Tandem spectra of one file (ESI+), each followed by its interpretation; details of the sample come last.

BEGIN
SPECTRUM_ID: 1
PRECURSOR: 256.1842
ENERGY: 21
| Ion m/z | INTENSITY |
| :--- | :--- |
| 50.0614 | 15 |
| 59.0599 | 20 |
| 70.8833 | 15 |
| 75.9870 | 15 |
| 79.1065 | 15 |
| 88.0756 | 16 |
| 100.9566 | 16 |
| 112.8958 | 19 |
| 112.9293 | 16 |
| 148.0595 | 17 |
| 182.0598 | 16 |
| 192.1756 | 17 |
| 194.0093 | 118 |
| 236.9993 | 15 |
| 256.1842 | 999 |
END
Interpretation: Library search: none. No confident formula. The spectrum may be mixed. Observed at 99 s.

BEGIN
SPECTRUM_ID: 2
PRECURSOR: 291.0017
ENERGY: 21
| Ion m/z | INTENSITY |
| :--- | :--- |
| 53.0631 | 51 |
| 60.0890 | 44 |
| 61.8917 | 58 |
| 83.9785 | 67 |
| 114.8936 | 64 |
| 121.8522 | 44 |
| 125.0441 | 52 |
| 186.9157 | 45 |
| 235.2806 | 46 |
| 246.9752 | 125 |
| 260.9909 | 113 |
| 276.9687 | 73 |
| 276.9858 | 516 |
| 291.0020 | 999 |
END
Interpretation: Likely inorganic or metal-containing ion. (p = 0.65). Observed at 99 s.

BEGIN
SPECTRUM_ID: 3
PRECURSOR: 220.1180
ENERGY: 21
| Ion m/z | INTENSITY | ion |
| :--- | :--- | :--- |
| 90.0548 | 320 | C3H8NO2+ |
| 163.0230 | 31 |  |
| 179.9517 | 33 |  |
| 180.0953 | 29 |  |
| 184.0967 | 62 | C9H14NO3+ (2 H2O lost) |
| 202.1069 | 158 | C9H16NO4+ (H2O lost) |
| 220.1180 | 999 | precursor |
END
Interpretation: Likely pantothenic acid, CC(C)(CO)C(O)C(=O)NCCC(=O)O (C9H17NO5, [M+H]+). (p = 0.89). Observed at 100 s.
Ranked candidates for C9H17NO5 [M+H]+: 0.89 pantothenic acid, CC(C)(CO)C(O)C(=O)NCCC(=O)O; 0.11 none of these

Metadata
Organism or sample type: Homo sapiens; human cytomegalovirus
MS platform: Thermo Orbitrap Exploris 240
This injection: treatment: HCMV infection with phosphonoacetic acid; method: positive mode, reversed phase C18; time: 72 hours post infection; dose: 100 ug/mL; material: cultured primary fibroblast cells; strain: primary human foreskin fibroblasts (HFF)
Title: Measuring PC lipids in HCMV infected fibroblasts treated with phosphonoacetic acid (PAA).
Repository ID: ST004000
